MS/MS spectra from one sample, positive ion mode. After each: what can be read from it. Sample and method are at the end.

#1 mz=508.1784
m/z 106.0281   4.20 <C6H4NO+> / 107.0484   30.66 <C7H7O+> / 109.0275   2.17 / 124.0385   34.59 <C6H6NO2+> / 250.0694   3.74 / 268.0798   100.00 <C12H14NO6+> / 374.1218   20.42 <C19H20NO7+>
Annotation?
Ion C24H30NO11+, likely [M+H]+ of C24H29NO11; structure open. (p = 0.85). It comes off at 145 s.

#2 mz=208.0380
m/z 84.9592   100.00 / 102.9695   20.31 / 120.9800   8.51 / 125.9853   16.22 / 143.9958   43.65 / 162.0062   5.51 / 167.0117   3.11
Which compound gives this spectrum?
Reads as calcium adduct ion (CaC7H10N3O2+). (p = 0.80). It comes off at 162 s.

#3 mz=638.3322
m/z 111.0796   46.88 <C7H11O+> / 123.0796   9.78 <C8H11O+> / 139.0746   13.32 <C8H11O2+> / 165.0899   11.06 <C10H13O2+> / 341.2087   9.03 <C22H29O3+> / 369.2021   18.79 <C23H29O4+> / 387.2134   17.64 <C23H31O5+> / 405.2254   7.09 <C23H33O6+> / 481.2914   45.14 <C30H41O5+> / 499.3020   100.00 <C30H43O6+>
What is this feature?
Ion formula probably C33H52NO9S+. (p = 0.76). It comes off at 164 s.

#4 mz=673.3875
m/z 337.1599   25.12 <C16H26NaO6+> / 359.2169   11.02 <C20H32NaO4+> / 673.3875   100.00 <C36H58NaO10+ (precursor)>
What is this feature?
Ion C36H58NaO10+, likely [M+Na]+ of C36H58O10; structure open. (p = 0.74). It comes off at 181 s.

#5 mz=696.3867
m/z 111.0797   46.88 <C7H11O+> / 123.0798   14.70 <C8H11O+> / 137.0953   14.82 <C9H13O+> / 139.0742   18.31 <C8H11O2+> / 165.0893   14.82 <C10H13O2+> / 189.1266   12.15 <C13H17O+> / 369.2045   12.51 <C23H29O4+> / 481.2917   100.00 / 499.3009   44.82 <C30H43O6+> / 628.3431   60.64 <C35H50NO9+>
Which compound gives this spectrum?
Ion formula C36H58NO12+; adduct and structure open. (p = 1.00). It comes off at 195 s.

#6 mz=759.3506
m/z 211.1465   2.58 / 351.1393   18.14 <C16H24NaO7+> / 545.6223   2.89 / 683.3353   100.00 / 759.3521   52.29 <C38H56NaO14+ (precursor)>
What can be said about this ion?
Ion C38H56NaO14+, likely [M+Na]+ of C38H56O14; structure open. (p = 0.74). It comes off at 197 s.
Structure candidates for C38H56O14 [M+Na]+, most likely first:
  CC(C)(C=CC(=O)C(C)(O)C1C(O)CC2(C)C3CC=C4C(CC(OC5OC(CO)C(O)C(O)C5O)C(=O)C4(C)C)C3(C)C(=O)CC12C)OC(=O)CO (in silico): 0.09
  CC(=O)OC(C)(C)C=CC(=O)C(C)(O)C1C(O)CC2(C)C3CC=C4C(CC(OC5OC(CO)C(O)C(O)C5O)C(=O)C4(C)C)C3(CO)C(=O)CC12C: 0.04
  other: 0.87

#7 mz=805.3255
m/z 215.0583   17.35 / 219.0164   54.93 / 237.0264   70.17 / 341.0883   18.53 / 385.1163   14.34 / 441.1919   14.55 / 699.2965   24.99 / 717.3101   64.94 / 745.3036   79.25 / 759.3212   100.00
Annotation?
Mass differences fit CH2O2 to 759.3212, C2H4O2 to 745.3036. It comes off at 219 s.

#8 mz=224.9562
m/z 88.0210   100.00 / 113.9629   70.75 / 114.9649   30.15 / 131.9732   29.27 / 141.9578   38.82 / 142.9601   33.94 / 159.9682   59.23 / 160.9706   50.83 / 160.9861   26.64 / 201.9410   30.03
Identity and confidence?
Reads as inorganic or metal-containing ion. (p = 0.65). It comes off at 232 s.

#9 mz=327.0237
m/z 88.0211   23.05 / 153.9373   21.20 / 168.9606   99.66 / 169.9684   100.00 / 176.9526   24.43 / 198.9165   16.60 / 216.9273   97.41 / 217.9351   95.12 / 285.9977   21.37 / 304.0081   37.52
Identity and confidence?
Reads as inorganic or metal-containing ion. (p = 0.65). It comes off at 237 s.

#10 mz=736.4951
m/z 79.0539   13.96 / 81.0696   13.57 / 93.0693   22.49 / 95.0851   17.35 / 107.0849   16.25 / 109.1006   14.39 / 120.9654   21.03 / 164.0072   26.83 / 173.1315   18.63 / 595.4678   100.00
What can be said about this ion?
By mass alone: 173.1315 C13H17+, 109.1006 C8H13+, 107.0849 C8H11+, 95.0851 C7H11+, 93.0693 C7H9+, 81.0696 C6H9+, 79.0539 C6H7+. It comes off at 275 s.

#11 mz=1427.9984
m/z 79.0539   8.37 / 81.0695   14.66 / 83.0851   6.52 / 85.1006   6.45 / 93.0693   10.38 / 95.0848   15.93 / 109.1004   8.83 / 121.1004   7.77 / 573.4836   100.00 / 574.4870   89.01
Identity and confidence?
Ion formula C78H145N2O16P2+; adduct and structure open. This ion alone may not settle the call. Much of the strong signal is not assigned to this ion. It comes off at 316 s.

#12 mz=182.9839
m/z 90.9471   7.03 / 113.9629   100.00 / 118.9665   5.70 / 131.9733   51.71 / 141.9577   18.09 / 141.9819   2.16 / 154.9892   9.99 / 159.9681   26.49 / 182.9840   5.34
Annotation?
Reads as inorganic or metal-containing ion. (p = 0.80). It comes off at 320 s.

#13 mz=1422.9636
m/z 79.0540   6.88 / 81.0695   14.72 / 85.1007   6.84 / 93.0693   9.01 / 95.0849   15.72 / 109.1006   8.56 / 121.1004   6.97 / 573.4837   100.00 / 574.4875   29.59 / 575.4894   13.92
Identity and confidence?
By mass alone: 121.1004 C9H13+, 109.1006 C8H13+, 95.0849 C7H11+, 93.0693 C7H9+, 85.1007 C6H13+, 81.0695 C6H9+, 79.0540 C6H7+. It comes off at 324 s.

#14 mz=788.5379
m/z 81.0697   21.97 <C6H9+> / 95.0848   18.93 <C7H11+> / 165.1262   29.00 <C11H17O+> / 184.0721   70.95 <C5H15NO4P+> / 289.2508   19.82 <C20H33O+> / 317.2459   74.71 <C21H33O2+> / 335.2556   37.45 <C21H35O3+> / 373.2711   86.77 <C24H37O3+> / 629.5097   100.00 <C40H69O5+> / 647.5187   28.91 <C40H71O6+>
Identity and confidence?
Ion formula probably C42H79NO10P+. (p = 0.82). It comes off at 324 s.

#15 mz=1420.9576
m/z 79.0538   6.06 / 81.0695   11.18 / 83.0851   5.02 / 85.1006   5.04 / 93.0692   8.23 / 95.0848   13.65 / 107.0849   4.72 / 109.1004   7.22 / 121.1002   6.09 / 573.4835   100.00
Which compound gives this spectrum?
By mass alone: 121.1002 C9H13+, 109.1004 C8H13+, 95.0848 C7H11+, 93.0692 C7H9+, 85.1006 C6H13+, 83.0851 C6H11+, 81.0695 C6H9+, 79.0538 C6H7+. It comes off at 329 s.

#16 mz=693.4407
m/z 81.0695   65.28 <C6H9+> / 93.0693   52.00 <C7H9+> / 95.0848   53.61 <C7H11+> / 107.0848   43.29 <C8H11+> / 121.1005   39.67 <C9H13+> / 134.9808   50.05 / 261.2184   40.58 / 581.4509   62.06 <C38H61O4+> / 595.4686   100.00 <C39H63O4+> / 693.4400   39.09 <C39H66O8P+ (precursor)>
Best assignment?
Likely the lipid PA 36:6 (C39H65O8P, [M+H]+). (p = 0.70). It comes off at 330 s.

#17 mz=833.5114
m/z 79.0539   10.03 <C6H7+> / 81.0695   18.77 <C6H9+> / 83.0851   7.45 <C6H11+> / 85.1008   7.88 <C6H13+> / 93.0693   13.48 <C7H9+> / 95.0849   23.83 <C7H11+> / 107.0848   9.99 <C8H11+> / 109.1006   13.24 <C8H13+> / 121.1004   9.60 <C9H13+> / 573.4839   100.00 <C37H65O4+>
Annotation?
A weak lead: PI 34:3, C43H77O13P, [M+H]+. (p = 0.53). It comes off at 333 s.

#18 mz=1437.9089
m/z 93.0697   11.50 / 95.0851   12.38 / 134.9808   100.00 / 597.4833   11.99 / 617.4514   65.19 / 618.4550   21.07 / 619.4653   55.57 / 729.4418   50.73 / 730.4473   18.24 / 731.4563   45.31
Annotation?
By mass alone: 95.0851 C7H11+, 93.0697 C7H9+. It comes off at 335 s.

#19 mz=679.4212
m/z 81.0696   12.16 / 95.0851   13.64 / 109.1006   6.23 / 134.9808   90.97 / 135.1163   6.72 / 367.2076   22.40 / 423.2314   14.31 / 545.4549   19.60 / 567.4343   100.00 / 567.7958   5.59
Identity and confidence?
By mass alone: 135.1163 C10H15+, 109.1006 C8H13+, 95.0851 C7H11+, 81.0696 C6H9+. It comes off at 339 s.

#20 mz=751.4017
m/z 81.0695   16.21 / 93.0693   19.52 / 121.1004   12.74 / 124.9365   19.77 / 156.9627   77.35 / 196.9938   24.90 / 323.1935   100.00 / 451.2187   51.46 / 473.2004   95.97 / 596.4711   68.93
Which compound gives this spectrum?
By mass alone: 121.1004 C9H13+, 93.0693 C7H9+, 81.0695 C6H9+. It comes off at 340 s.

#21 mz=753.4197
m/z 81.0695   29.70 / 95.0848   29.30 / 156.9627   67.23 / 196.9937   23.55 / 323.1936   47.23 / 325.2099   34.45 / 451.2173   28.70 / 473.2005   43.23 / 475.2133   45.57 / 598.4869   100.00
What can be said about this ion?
By mass alone: 95.0848 C7H11+, 81.0695 C6H9+. It comes off at 343 s.

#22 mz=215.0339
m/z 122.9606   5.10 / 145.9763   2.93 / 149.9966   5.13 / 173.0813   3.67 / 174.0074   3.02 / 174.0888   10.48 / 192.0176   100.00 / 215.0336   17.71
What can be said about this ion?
Reads as iron adduct ion (FeC6H13N3O2+). (p = 0.63). It comes off at 357 s.

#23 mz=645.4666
m/z 95.0565   1.48 / 100.9752   1.72 / 100.9815   1.80 / 141.1664   1.59 / 333.2009   22.31 <C18H30NaO4+> / 389.2285   13.01 <C21H34NaO5+> / 520.0354   2.02 / 645.4655   100.00 <C37H66NaO7+ (precursor)>
What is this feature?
Ion formula probably C37H66NaO7+. (p = 0.72). It comes off at 358 s.

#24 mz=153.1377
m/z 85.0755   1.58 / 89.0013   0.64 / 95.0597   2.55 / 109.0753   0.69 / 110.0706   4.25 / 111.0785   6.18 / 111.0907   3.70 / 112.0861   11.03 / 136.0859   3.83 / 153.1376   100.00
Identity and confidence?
Ion formula probably C9H17N2+. The call may need more than this one scan. It comes off at 358 s.

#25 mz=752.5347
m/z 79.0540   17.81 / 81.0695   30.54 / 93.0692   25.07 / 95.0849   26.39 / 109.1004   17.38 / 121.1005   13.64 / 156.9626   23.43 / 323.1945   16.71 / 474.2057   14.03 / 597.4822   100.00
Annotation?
By mass alone: 121.1005 C9H13+, 109.1004 C8H13+, 95.0849 C7H11+, 93.0692 C7H9+, 81.0695 C6H9+, 79.0540 C6H7+. It comes off at 364 s.

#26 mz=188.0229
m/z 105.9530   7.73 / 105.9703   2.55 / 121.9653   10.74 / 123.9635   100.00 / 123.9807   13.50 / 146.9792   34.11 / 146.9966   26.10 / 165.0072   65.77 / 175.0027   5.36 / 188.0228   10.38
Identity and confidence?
Reads as iron adduct ion (FeC5H12N2O2+). (p = 0.81). It comes off at 366 s.

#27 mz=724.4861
m/z 79.0539   16.14 <C6H7+> / 81.0695   19.35 <C6H9+> / 93.0693   24.12 <C7H9+> / 95.0849   17.83 <C7H11+> / 107.0848   15.23 <C8H11+> / 109.1005   8.54 <C8H13+> / 119.0848   8.46 <C9H11+> / 121.1003   17.22 <C9H13+> / 135.1158   11.58 <C10H15+> / 595.4680   100.00
Identity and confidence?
Ion formula probably C40H71NO8P+. (p = 0.86). It comes off at 367 s.

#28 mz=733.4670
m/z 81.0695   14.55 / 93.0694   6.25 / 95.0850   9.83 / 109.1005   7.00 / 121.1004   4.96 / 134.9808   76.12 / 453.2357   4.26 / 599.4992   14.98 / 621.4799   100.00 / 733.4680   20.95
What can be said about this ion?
By mass alone: 109.1005 C8H13+, 95.0850 C7H11+, 93.0694 C7H9+, 81.0695 C6H9+. It comes off at 369 s.

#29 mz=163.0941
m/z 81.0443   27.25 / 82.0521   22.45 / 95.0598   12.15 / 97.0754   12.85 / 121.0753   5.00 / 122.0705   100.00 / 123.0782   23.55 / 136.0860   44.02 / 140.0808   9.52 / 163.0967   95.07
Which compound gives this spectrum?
By mass alone: 97.0754 C5H9N2+, 95.0598 C5H7N2+, 81.0443 C4H5N2+. It comes off at 386 s.

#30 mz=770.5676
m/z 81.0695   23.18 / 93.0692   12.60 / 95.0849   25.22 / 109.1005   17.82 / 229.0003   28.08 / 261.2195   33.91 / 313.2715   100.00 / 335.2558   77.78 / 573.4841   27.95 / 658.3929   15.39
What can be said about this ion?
By mass alone: 109.1005 C8H13+, 95.0849 C7H11+, 93.0692 C7H9+, 81.0695 C6H9+. It comes off at 388 s.

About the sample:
Source: Cucumis melo
Instrument: Q Exactive
Treatment: TasA
Material: seed radicle
Project: Bacterized roots 3 (missing samples)
